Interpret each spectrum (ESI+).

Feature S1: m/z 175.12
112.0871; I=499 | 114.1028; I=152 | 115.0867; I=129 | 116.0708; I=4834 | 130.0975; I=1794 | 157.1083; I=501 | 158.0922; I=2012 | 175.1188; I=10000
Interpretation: Fragments with one fitting formula: 158.0922 C6H12N3O2+, 116.0708 C5H10NO2+. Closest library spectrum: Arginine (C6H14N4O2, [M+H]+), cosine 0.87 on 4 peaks; too weak to name it. Observed at 0.5 min.

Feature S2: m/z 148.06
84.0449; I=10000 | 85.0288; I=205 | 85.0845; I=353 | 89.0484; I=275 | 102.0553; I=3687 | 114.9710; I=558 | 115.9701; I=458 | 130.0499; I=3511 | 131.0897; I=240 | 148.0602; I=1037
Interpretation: Fragments with one fitting formula: 130.0499 C5H8NO3+, 102.0553 C4H8NO2+, 84.0449 C4H6NO+. Commonly read as 84.0449 (glutamate or glutamine fragment), though other structures fit. Observed at 0.6 min.

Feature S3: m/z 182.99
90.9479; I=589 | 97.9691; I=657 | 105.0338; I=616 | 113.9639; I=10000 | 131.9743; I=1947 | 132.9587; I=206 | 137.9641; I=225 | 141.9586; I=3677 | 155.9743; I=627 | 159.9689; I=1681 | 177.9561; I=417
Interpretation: Reads as inorganic or metal-containing ion. (p = 0.80). Observed at 0.4 min.

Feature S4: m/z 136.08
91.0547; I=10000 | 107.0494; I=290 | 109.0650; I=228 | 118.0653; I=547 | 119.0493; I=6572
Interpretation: Not annotated. Observed at 0.7 min.

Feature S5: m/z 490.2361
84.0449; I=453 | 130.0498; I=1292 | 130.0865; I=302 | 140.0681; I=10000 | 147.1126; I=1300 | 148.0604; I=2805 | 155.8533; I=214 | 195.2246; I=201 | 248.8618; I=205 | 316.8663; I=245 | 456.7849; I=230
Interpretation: Fragments with one fitting formula: 147.1126 C6H15N2O2+, 130.0498 C5H8NO3+. Observed at 0.5 min.

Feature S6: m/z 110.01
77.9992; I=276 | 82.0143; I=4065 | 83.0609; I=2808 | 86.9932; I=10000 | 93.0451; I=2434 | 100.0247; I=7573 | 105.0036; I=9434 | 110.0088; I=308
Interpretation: Unknown. Observed at 0.5 min.

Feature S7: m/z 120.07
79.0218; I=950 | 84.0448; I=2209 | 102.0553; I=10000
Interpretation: Unassigned. Observed at 0.6 min.

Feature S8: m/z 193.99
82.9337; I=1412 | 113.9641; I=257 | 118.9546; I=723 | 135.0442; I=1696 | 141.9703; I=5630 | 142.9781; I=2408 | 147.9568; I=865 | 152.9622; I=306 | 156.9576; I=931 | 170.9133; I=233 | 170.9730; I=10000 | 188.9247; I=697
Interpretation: Reads as inorganic or metal-containing ion. (p = 0.80). Observed at 0.4 min.

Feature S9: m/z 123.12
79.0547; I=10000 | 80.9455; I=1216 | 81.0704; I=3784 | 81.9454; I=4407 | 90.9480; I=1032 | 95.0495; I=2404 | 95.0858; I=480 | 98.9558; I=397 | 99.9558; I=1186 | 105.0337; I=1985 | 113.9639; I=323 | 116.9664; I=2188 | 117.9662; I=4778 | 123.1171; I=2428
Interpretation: Unknown. Observed at 0.4 min.

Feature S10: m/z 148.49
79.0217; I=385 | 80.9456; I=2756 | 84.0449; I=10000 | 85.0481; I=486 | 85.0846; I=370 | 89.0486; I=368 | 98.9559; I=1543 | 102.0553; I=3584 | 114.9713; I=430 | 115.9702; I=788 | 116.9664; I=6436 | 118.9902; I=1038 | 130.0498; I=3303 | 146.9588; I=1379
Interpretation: No confident match or formula. Observed at 0.6 min.

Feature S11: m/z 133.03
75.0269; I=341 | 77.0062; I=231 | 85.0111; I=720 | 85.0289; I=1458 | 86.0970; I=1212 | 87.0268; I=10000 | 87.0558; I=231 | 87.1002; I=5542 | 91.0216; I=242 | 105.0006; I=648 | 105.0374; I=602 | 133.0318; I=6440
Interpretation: Unassigned. Observed at 0.6 min.

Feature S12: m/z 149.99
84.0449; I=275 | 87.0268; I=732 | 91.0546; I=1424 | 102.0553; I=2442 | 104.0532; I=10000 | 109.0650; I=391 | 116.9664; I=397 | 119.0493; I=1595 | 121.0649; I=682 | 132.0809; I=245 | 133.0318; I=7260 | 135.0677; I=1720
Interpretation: Reads as inorganic or metal-containing ion. This scan alone may not settle the call. (p = 0.78). Observed at 0.6 min.

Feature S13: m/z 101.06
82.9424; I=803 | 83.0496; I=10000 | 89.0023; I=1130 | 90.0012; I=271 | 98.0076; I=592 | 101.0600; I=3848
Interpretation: Fragments with one fitting formula: 83.0496 C5H7O+. Observed at 0.4 min.

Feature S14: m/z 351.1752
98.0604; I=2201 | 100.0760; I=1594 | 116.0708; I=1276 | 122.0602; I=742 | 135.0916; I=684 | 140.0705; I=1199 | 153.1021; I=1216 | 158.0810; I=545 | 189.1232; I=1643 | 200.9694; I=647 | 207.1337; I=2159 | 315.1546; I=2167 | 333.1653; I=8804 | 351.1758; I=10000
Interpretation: Fragments with one fitting formula: 135.0916 C8H11N2+, 116.0708 C5H10NO2+, 100.0760 C5H10NO+, 98.0604 C5H8NO+. Observed at 0.6 min.

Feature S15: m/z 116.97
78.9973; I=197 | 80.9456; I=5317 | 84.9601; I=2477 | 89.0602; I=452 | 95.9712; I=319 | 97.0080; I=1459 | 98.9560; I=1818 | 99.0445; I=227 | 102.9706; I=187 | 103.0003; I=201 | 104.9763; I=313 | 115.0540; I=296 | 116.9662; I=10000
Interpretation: Reads as inorganic or metal-containing ion. (p = 0.80). Observed at 0.4 min.

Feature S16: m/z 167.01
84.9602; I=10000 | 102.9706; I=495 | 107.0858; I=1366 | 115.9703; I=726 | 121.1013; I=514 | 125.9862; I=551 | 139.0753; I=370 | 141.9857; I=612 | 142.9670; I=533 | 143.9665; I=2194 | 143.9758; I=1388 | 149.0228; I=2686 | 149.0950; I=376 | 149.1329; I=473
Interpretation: Reads as inorganic or metal-containing ion. (p = 0.80). Observed at 0.4 min.

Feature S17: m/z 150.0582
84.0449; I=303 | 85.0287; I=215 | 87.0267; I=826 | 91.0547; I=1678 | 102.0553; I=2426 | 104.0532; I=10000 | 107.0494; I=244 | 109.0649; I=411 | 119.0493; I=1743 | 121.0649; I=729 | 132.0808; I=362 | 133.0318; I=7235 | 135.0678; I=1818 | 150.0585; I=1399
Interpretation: Fragments with one fitting formula: 102.0553 C4H8NO2+. Observed at 0.7 min.

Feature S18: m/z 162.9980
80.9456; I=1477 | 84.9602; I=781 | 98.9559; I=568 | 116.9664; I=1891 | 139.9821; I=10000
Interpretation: Reads as inorganic or metal-containing ion. (p = 0.80). Observed at 0.4 min.

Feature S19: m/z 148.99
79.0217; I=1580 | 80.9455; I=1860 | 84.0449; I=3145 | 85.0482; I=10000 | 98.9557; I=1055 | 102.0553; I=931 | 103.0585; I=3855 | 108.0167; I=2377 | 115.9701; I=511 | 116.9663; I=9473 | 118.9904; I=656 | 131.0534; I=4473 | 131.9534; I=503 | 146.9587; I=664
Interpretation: Reads as inorganic or metal-containing ion. This scan alone may not settle the call. (p = 0.78). Observed at 0.6 min.

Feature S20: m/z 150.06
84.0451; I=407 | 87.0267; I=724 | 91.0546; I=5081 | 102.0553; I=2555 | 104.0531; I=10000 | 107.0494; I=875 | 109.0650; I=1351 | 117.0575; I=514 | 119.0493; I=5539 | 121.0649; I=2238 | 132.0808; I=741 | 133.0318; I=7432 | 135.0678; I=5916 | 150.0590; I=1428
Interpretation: Fragments with one fitting formula: 102.0553 C4H8NO2+. Observed at 0.5 min.

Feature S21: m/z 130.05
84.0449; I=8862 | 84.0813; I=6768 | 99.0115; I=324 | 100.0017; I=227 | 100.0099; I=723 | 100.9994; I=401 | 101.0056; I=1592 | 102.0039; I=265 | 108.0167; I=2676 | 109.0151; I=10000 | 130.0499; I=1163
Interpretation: Fragments with one fitting formula: 84.0449 C4H6NO+. Commonly read as 84.0449 (glutamate or glutamine fragment), though other structures fit. Observed at 0.6 min.

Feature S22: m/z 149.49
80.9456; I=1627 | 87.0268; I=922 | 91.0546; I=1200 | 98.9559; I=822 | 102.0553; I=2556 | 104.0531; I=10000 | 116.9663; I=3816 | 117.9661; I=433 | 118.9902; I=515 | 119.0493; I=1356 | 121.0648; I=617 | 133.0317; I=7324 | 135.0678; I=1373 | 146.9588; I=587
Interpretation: Not annotated. Observed at 0.6 min.

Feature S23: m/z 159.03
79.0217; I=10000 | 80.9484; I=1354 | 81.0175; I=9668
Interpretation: Reads as inorganic or metal-containing ion. This scan alone may not settle the call. (p = 0.74). Observed at 0.5 min.

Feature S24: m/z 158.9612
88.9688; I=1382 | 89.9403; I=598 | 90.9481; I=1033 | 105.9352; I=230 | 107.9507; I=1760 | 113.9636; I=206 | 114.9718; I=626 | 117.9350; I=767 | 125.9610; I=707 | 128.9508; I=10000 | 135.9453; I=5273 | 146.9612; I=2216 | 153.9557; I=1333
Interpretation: Reads as inorganic or metal-containing ion. (p = 0.80). Observed at 0.4 min.

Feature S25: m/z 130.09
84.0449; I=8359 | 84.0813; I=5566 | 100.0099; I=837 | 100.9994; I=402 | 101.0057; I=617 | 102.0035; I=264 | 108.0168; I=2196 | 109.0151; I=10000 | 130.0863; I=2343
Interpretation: Unknown. Observed at 0.6 min.

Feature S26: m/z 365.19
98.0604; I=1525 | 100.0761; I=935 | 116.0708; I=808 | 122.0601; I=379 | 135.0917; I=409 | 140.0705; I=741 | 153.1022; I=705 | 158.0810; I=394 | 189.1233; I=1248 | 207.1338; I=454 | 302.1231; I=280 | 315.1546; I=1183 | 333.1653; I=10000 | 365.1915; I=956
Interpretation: Fragments with one fitting formula: 116.0708 C5H10NO2+, 100.0761 C5H10NO+, 98.0604 C5H8NO+. Observed at 0.7 min.

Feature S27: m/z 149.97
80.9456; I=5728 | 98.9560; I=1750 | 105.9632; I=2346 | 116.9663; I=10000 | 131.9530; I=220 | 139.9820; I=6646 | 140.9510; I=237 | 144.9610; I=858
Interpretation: Reads as inorganic or metal-containing ion. (p = 0.80). Observed at 0.4 min.

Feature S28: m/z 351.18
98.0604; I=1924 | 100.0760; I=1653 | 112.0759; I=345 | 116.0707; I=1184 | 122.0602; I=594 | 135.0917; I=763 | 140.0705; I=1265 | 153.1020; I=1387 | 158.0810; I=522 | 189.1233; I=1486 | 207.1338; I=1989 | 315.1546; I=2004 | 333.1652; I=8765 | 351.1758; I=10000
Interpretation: Fragments with one fitting formula: 135.0917 C8H11N2+, 116.0707 C5H10NO2+, 100.0760 C5H10NO+, 98.0604 C5H8NO+. Observed at 0.5 min.

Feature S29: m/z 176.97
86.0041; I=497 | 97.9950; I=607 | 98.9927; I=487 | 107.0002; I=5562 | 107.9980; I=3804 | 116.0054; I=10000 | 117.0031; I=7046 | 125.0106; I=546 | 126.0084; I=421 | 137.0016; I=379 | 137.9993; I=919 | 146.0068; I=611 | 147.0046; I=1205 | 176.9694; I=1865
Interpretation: Reads as inorganic or metal-containing ion. This scan alone may not settle the call. (p = 0.77). Observed at 0.8 min.

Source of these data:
MS platform: Q Exactive
Study design: A mixture of 137 standard compounds at equimolar concentration was serially diluted tenfold from 10 uM to 100 pM to build a calibration curve. Each dilution series was injected three times on different days under identical conditions.
Run details: dose: 10 uM; run type: standard; method: Q Exactive; material: mixture of 137 standard compounds
Dataset: 137 Standarts QE No Background
MassIVE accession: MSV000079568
